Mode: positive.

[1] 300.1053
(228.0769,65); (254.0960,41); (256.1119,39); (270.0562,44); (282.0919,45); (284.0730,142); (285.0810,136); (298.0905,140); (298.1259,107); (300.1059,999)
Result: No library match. No formula scored well. Retention 156 s.

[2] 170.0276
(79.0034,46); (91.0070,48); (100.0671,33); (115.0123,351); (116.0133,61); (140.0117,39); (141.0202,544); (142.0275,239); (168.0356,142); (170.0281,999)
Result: Probably not a sample metabolite as such: calcium adduct ion, CaC9H8N+. Estimated probability 0.57. Retention 159 s.

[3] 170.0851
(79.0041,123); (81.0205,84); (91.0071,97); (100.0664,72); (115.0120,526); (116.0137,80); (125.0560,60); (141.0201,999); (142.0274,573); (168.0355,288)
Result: Probably not a sample metabolite as such: calcium adduct ion, CaC7H16NO+. Estimated probability 0.65. Retention 159 s.

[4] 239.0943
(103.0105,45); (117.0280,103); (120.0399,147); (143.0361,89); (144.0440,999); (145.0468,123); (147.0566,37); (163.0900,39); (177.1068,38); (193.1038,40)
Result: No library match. Candidate ion formulas, none certain: C13H11N4O+ 0.16. Retention 164 s.

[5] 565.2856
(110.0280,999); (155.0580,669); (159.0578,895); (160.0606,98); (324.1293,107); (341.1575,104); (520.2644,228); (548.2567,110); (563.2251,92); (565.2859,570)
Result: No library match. Candidate ion formulas, none certain: C31H41N4O4S+ 0.12. Losses from the precursor: NH3 to 548.2567, CH3NO to 520.2644. Retention 176 s.

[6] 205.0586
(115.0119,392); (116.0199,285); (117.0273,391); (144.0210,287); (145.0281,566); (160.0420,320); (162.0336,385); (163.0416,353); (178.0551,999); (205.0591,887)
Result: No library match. No formula scored well. Retention 182 s.

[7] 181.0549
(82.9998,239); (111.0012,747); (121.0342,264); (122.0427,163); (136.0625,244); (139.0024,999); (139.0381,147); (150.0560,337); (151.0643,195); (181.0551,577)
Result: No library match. No formula scored well. Losses from the precursor: C2H4O2 to 121.0342. Retention 184 s.

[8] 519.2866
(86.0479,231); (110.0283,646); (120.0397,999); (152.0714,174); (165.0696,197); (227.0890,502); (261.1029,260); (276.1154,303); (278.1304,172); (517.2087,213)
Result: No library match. No formula scored well. Fragments with one fitting formula: 152.0714 C8H10NO2+. Retention 189 s.

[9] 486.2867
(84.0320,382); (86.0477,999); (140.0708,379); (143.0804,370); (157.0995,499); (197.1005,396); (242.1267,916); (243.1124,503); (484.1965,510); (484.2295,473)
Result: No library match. No formula scored well. Retention 193 s.

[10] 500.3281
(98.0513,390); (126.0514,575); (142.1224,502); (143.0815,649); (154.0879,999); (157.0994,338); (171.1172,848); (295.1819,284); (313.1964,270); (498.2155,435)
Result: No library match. No formula scored well. Fragments with one fitting formula: 171.1172 C13H15+. Retention 202 s.

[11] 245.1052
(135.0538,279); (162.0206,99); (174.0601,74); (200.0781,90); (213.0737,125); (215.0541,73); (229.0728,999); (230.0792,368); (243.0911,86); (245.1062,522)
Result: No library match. Candidate ion formulas, none certain: C12H13N4O2+ 0.14. Retention 205 s.

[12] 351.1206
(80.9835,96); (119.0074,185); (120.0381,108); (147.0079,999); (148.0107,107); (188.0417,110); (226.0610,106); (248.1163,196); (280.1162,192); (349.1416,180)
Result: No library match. Candidate ion formulas, none certain: C16H19N2O7+ 0.73. The first would be C16H18N2O7 as [M+H]+. Retention 211 s.

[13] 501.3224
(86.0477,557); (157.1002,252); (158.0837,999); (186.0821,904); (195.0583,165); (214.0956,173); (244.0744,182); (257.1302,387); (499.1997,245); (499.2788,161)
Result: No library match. No formula scored well. Retention 224 s.

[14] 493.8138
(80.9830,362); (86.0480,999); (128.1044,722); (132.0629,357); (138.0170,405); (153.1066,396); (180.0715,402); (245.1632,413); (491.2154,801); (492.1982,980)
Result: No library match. No formula scored well. Retention 228 s.

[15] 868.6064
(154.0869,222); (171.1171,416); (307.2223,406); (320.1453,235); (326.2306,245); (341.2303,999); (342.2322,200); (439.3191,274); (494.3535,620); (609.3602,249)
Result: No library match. No formula scored well. Fragments with one fitting formula: 171.1171 C13H15+, 154.0869 C8H12NO2+. Retention 238 s.

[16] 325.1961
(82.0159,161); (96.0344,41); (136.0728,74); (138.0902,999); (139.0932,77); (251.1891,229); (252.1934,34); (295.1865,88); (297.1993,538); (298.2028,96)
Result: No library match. Candidate ion formulas, none certain: C17H29N2O2S+ 0.12. Losses from the precursor: CO to 297.1993. Retention 253 s.

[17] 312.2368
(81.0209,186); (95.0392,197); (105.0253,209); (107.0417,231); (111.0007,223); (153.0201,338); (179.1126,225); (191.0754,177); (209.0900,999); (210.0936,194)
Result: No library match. No formula scored well. Retention 258 s.

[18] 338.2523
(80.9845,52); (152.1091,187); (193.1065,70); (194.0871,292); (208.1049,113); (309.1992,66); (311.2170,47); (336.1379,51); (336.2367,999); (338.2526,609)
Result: Ion formula probably C20H36NOS+. A better scan would help confirm this. Retention 266 s.

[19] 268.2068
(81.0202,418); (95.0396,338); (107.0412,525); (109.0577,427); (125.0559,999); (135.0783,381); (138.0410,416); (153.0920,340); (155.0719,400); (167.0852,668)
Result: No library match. No formula scored well. Retention 271 s.

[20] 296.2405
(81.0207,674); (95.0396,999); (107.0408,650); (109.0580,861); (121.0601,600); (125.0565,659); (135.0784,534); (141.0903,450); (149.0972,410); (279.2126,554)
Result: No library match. No formula scored well. Losses from the precursor: NH3 to 279.2126. Retention 295 s.

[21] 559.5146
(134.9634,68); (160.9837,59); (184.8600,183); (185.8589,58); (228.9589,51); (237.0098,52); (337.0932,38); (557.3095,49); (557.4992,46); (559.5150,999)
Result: Reads as inorganic or metal-containing ion. A better scan would help confirm this. Estimated probability 0.71. Retention 434 s.

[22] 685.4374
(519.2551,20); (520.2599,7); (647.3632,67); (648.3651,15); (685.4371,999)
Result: Ion formula probably C42H63NaO4P+. This ion alone may not settle the call. Retention 464 s.

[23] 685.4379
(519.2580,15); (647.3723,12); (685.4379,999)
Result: Ion formula probably C42H63NaO4P+. This ion alone may not settle the call. Retention 470 s.

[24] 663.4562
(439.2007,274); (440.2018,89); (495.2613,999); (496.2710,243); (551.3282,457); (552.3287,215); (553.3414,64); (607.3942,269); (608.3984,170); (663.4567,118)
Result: Composition C42H64O4P+; not identified further. Estimated probability 0.95. Retention 506 s.

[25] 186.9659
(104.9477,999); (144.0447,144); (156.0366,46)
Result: Reads as inorganic or metal-containing ion. A better scan would help confirm this. Estimated probability 0.77. Retention 550 s.

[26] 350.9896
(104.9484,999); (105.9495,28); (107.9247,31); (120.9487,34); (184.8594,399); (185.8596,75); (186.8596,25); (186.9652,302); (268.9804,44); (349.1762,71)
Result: Reads as inorganic or metal-containing ion. Estimated probability 0.80. Retention 550 s.

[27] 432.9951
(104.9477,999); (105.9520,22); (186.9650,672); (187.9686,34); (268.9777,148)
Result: Reads as inorganic or metal-containing ion. Estimated probability 0.80. Retention 563 s.

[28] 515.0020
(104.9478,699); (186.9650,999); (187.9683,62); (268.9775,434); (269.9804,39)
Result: Reads as inorganic or metal-containing ion. Estimated probability 0.80. Retention 563 s.

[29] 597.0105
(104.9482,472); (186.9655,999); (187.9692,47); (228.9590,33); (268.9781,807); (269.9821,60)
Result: Reads as inorganic or metal-containing ion. Estimated probability 0.80. Retention 565 s.

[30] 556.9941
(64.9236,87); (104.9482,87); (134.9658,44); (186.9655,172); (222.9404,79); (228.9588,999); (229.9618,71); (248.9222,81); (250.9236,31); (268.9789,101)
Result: Reads as inorganic or metal-containing ion. Estimated probability 0.80. Retention 572 s.

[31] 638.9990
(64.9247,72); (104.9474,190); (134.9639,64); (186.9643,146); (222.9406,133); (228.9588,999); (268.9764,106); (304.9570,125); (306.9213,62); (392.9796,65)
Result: Reads as inorganic or metal-containing ion. Estimated probability 0.80. Retention 573 s.

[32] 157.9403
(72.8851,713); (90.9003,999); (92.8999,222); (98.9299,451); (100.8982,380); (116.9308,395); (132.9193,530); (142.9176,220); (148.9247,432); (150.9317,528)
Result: Reads as inorganic or metal-containing ion. Estimated probability 0.80. Retention 574 s.

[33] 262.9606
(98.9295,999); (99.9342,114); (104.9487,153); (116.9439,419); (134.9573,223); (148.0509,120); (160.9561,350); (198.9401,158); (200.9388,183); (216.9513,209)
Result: Reads as inorganic or metal-containing ion. Estimated probability 0.80. Retention 577 s.

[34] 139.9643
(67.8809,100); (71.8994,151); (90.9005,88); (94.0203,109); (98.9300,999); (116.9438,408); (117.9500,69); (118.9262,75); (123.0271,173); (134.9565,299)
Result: Reads as inorganic or metal-containing ion. Estimated probability 0.80. Retention 578 s.

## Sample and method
Sample origin: Paenibacillus peoriae
Mass spectrometer: impact HD
Material: ground coffee culture extract
Time: day 0
Extract: 50% methanol in water
Data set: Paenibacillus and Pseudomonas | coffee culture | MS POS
